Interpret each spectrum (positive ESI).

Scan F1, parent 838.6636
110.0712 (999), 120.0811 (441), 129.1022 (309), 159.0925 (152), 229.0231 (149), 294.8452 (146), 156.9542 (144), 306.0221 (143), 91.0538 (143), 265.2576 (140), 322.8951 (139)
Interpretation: By mass alone: 129.1022 C6H13N2O+, 120.0811 C8H10N+, 110.0712 C5H8N3+, 91.0538 C7H7+. Commonly read as 120.0811 (phenylalanine immonium), 110.0712 (histidine immonium), though other structures fit. The spectrum may be mixed. Retention 17.2 min. Energy setting: 50.

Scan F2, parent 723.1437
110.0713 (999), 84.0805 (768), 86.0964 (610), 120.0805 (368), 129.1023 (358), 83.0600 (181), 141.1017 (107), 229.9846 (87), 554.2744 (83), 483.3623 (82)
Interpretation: By mass alone: 141.1017 C7H13N2O+, 129.1023 C6H13N2O+, 120.0805 C8H10N+, 110.0713 C5H8N3+, 86.0964 C5H12N+, 84.0805 C5H10N+, 83.0600 C4H7N2+. Commonly read as 120.0805 (phenylalanine immonium), 110.0713 (histidine immonium), 86.0964 (leucine or isoleucine immonium), though other structures fit. The spectrum may be mixed. Retention 17.2 min. Energy setting: 50.

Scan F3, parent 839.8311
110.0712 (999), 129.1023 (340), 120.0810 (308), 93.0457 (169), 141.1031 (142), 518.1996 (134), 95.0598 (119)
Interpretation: By mass alone: 129.1023 C6H13N2O+, 120.0810 C8H10N+, 110.0712 C5H8N3+, 95.0598 C5H7N2+. Commonly read as 120.0810 (phenylalanine immonium), 110.0712 (histidine immonium), though other structures fit. The spectrum may be mixed. Retention 17.2 min. Energy setting: 50.

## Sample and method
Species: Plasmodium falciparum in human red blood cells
Mass spectrometer: Thermo Orbitrap Exploris 240
Sample: material: red blood cells; treatment: vehicle (DMSO); health: infected; strain: PfD7-GFP; time: 8 h; chromatography: HILIC; Atlantis Premier BEH Z-HILIC (100 x 2.1mm, 1.7um)
Project: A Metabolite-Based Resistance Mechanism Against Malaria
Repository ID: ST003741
